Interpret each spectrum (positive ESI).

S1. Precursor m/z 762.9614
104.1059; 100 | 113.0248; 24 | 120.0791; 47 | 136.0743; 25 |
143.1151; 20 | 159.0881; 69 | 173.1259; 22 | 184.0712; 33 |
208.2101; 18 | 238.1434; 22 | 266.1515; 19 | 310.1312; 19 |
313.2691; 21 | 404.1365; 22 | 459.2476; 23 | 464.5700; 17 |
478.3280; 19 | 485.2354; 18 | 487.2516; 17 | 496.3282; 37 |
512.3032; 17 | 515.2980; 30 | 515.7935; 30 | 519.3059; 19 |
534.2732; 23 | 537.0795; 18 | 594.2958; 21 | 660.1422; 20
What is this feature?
Small ions: 113.0248 C5H5O3+, 104.1059 C5H14NO+. Retention time: 8.9 min.

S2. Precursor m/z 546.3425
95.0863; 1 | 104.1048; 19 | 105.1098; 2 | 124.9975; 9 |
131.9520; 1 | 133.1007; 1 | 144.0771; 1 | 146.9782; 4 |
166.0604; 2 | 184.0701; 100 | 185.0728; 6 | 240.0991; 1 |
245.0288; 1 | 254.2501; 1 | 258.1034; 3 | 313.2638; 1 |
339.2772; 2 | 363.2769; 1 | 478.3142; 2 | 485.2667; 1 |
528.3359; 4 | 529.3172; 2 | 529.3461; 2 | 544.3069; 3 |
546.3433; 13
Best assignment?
Tentative composition C26H52NNaO7P+. The selected precursor is its M+2 isotope peak. (p = 0.78). Retention time: 8.9 min.

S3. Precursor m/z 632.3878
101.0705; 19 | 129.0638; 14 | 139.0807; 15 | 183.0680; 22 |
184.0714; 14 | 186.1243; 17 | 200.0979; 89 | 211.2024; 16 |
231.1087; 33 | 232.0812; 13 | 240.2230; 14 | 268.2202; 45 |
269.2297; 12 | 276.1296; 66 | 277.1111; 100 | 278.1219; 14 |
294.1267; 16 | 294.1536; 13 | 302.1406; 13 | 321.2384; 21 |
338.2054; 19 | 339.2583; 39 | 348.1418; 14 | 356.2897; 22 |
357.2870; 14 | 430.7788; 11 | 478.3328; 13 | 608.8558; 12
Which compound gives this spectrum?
Small ions: 101.0705 C4H9N2O+. Retention time: 8.9 min.

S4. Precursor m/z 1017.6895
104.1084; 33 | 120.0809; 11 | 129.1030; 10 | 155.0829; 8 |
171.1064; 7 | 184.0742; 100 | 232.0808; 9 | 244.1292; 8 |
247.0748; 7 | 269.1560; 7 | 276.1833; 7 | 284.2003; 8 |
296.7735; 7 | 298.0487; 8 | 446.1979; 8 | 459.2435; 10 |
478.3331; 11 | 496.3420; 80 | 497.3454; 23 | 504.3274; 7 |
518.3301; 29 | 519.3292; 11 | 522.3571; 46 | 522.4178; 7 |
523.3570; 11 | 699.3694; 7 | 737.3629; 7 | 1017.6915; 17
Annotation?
Small ions: 120.0809 C8H10N+, 104.1084 C5H14NO+. Retention time: 8.9 min.

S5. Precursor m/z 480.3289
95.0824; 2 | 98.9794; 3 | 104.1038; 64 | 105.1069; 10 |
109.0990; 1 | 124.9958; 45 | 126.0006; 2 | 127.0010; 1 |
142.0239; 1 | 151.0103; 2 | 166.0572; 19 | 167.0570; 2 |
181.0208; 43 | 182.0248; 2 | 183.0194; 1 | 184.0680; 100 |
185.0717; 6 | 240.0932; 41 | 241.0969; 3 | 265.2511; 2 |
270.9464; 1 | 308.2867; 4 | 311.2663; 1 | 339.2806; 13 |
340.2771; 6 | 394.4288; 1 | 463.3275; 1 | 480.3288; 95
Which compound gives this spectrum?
Tentative composition C27H46NO6+. The call may need more than this one scan. Some main peaks are unassigned, so the spectrum may be mixed. Retention time: 9.0 min.

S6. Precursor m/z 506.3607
98.9843; 12 (H4O4P+) | 104.1070; 40 (C5H14NO+) | 106.1116; 7 | 109.1037; 6 |
123.1184; 8 | 125.0031; 13 | 133.1018; 8 (C10H13+) | 141.1423; 6 |
155.0098; 22 (C3H8O5P+) | 157.0116; 6 | 161.1356; 6 | 166.0653; 16 (C12H8N+) |
181.0246; 23 | 184.0733; 100 (C5H15NO4P+) | 186.1389; 7 | 187.1110; 7 (C13H15O+) |
188.0148; 8 | 195.0002; 12 | 240.0995; 8 (C8H19NO5P+) | 313.2707; 8 |
313.2816; 6 | 327.2822; 7 | 337.2738; 50 (C21H37O3+ (loss of C5H16NO3P)) | 338.2795; 15 |
353.2786; 8 | 365.3043; 7 (C23H41O3+ (loss of C3H12NO3P)) | 503.3473; 6 | 506.3619; 21 (precursor)
What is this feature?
A weak lead: LPC O-18:2, C26H52NO6P, [M+H]+. (p = 0.53). Retention time: 9.3 min.

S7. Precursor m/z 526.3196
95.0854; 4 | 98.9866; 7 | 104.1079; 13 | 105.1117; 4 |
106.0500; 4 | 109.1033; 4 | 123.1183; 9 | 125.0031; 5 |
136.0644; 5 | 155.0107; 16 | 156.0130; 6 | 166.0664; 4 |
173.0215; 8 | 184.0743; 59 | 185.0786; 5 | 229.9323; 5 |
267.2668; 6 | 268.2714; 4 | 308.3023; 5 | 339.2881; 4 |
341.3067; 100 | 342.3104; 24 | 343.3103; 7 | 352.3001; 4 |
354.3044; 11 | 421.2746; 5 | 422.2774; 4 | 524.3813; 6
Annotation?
Small ions: 123.1183 C9H15+, 104.1079 C5H14NO+. Retention time: 9.8 min.

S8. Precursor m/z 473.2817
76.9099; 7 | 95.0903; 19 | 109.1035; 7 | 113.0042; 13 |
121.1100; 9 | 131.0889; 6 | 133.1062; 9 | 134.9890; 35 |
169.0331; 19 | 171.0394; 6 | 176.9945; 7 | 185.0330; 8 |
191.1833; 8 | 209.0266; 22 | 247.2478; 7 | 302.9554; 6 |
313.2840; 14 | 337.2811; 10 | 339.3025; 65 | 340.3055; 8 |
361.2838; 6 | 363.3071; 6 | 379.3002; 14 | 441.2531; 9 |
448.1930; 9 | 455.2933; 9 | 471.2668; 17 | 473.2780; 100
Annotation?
Small ions: 171.0394 C6H7N2O4+. Retention time: 10.1 min.

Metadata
Organism or sample type: Homo sapiens
Acquired on: maXis
Material: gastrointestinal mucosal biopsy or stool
Method: aqueous extract, maXis
Title: Human dataset
